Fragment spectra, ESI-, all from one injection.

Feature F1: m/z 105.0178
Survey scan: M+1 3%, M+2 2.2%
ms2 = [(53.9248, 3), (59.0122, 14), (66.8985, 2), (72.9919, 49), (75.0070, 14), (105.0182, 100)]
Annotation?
Precursor loses CH2O to 75.0070, CH4O to 72.9919, CH2O2 to 59.0122. No confident formula. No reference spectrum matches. Retention 174 s. CE 30.

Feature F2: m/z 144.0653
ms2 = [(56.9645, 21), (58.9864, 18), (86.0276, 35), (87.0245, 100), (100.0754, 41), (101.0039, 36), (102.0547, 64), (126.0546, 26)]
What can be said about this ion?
Precursor loses H2O to 126.0546, C2H2O to 102.0547, CO2 to 100.0754. No confident formula. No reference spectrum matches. Retention 174 s. CE 30.

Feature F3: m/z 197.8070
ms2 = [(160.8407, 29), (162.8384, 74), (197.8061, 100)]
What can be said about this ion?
Reads as inorganic or metal-containing ion. Retention 175 s. CE 30.

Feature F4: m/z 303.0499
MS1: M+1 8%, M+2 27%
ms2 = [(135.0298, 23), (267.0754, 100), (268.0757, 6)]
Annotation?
The ion is C10H12ClN4O5-. Another ion of the same compound would help confirm this. Retention 176 s. CE 30.

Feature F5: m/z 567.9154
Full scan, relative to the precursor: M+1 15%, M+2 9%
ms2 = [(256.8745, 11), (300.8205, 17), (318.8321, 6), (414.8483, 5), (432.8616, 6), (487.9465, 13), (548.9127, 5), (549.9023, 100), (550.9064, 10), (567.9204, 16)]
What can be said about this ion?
Reads as inorganic or metal-containing ion. Retention 176 s. CE 30.

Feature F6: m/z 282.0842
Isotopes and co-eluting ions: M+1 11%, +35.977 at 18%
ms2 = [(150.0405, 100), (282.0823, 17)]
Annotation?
[M-H]- of C10H13N5O5; best candidate, uncertain: Guanosine, Nc1nc2c(ncn2C2OC(CO)C(O)C2O)c(=O)[nH]1. Class: Purine nucleosides. Retention 177 s. CE 30.
Possible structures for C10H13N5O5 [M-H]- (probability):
- 65% Guanosine, Nc1nc2c(ncn2C2OC(CO)C(O)C2O)c(=O)[nH]1
- 6% Crotonoside, Nc1nc(O)nc2c1ncn2C1OC(CO)C(O)C1O
- 29% something else
Peaks:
- 282.0823 = precursor
- 150.0405 = C5H4N5O-

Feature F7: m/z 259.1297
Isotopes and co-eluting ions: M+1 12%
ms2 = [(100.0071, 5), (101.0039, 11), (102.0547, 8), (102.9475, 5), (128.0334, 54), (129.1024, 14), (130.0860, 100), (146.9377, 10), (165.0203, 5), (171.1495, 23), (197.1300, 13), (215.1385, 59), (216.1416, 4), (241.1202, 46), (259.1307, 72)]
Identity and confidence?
Precursor loses CO2 to 215.1385, C5H7NO3 to 130.0860. No confident formula. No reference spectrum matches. Retention 177 s. CE 30.

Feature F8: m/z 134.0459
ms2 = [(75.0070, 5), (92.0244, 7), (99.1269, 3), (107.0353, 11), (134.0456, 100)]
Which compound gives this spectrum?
Tentative composition C4H8NO4-. May be an in-source fragment. Retention 179 s. CE 30.

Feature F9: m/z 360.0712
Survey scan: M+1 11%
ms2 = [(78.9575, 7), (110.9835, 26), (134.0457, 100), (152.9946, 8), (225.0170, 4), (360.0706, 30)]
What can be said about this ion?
Likely COP(=O)(O)OCC1OC(n2cnc3c(N)ncnc32)C(O)C1O (C11H16N5O7P, [M-H]-). Retention 179 s. CE 30.
Possible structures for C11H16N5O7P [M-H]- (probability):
- 72% COP(=O)(O)OCC1OC(n2cnc3c(N)ncnc32)C(O)C1O
- 3% COP(=O)(O)OC1C(CO)OC(n2cnc3c(N)ncnc32)C1O
- 25% something else
Peaks:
- 360.0706 = precursor
- 225.0170 = C7H6N4O3P-
- 152.9946 = C3H6O5P- glycerophosphate minus water
- 110.9835 = CH4O4P-
- 78.9575 = O3P- metaphosphate

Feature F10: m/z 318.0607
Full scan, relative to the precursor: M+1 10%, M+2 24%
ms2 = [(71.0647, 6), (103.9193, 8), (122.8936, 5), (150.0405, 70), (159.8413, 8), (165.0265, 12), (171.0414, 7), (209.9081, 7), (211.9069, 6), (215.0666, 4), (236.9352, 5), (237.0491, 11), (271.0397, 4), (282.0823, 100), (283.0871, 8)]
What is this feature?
[M+Cl]- of C10H13N5O5; best candidate, uncertain: Guanosine, Nc1nc2c(ncn2C2OC(CO)C(O)C2O)c(=O)[nH]1. Class: Purine nucleosides. Retention 180 s. CE 30.
Possible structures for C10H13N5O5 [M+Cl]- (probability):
- 56% Guanosine, Nc1nc2c(ncn2C2OC(CO)C(O)C2O)c(=O)[nH]1
- 6% Crotonoside, Nc1nc(O)nc2c1ncn2C1OC(CO)C(O)C1O
- 4% Nc1c2ncn(C3OC(CO)C(O)C3O)c2nc[n+]1[O-]
- 34% something else
Peaks:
- 282.0823 = C10H12N5O5- (HCl lost)

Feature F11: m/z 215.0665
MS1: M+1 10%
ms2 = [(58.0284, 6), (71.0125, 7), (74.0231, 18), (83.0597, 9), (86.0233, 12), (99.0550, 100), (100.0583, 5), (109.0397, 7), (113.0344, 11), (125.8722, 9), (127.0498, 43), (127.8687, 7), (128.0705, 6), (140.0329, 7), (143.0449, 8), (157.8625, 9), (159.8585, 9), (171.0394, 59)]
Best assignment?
Tentative composition C8H11N2O5-. Retention 180 s. CE 30.
Peaks:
- 171.0394 = C6H7N2O4- (C2H4O lost)
- 143.0449 = C5H7N2O3- (C3H4O2 lost)
- 128.0705 = C6H10NO2- (C2HNO3 lost)
- 127.0498 = C5H7N2O2- (C3H4O3 lost)
- 113.0344 = C4H5N2O2-
- 109.0397 = C5H5N2O-
- 99.0550 = C4H7N2O-
- 86.0233 = C3H4NO2-
- 71.0125 = C3H3O2-
- 58.0284 = C2H4NO-

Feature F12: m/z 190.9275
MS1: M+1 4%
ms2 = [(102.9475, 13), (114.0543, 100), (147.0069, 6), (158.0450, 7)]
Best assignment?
Reads as inorganic or metal-containing ion. This scan alone may not settle the call. Retention 180 s. CE 30.

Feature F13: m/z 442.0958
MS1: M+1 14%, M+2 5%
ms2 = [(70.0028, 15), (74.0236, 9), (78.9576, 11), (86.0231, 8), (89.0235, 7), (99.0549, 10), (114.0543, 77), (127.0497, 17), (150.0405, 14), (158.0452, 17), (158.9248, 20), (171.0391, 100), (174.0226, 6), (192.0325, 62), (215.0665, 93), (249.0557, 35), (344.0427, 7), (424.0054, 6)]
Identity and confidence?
No confident formula. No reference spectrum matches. Retention 181 s. CE 30.

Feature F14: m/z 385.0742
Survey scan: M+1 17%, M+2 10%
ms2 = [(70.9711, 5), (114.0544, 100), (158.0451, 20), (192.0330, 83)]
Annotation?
Possibly a dimer of the ion at 192.0330. Candidate ion formulas, none certain: C15H18ClN4O4S- (79% of fragment height). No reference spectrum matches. Retention 181 s. CE 30.

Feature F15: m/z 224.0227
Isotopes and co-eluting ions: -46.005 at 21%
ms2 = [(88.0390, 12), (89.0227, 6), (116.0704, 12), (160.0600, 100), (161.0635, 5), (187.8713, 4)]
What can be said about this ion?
Candidate ion formulas, none certain: C6H10NO6S- (52% of fragment height). Assuming C6H10NO6S-: fragment formulas: 160.0600 C6H10NO4-, 116.0704 C5H10NO2-, 89.0227 C3H5O3-, 88.0390 C3H6NO2-. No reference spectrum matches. Retention 181 s. CE 30.

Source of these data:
Sample origin: Homo sapiens
Instrument: Agilent 6545 QTOF
Study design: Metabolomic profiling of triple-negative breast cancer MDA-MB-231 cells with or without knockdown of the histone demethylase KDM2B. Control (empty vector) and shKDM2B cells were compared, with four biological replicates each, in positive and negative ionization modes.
Material: breast cancer cells
Strain: MDA-MB-231
Extract: 80% methanol
Genotype: control (empty vector)
Sample: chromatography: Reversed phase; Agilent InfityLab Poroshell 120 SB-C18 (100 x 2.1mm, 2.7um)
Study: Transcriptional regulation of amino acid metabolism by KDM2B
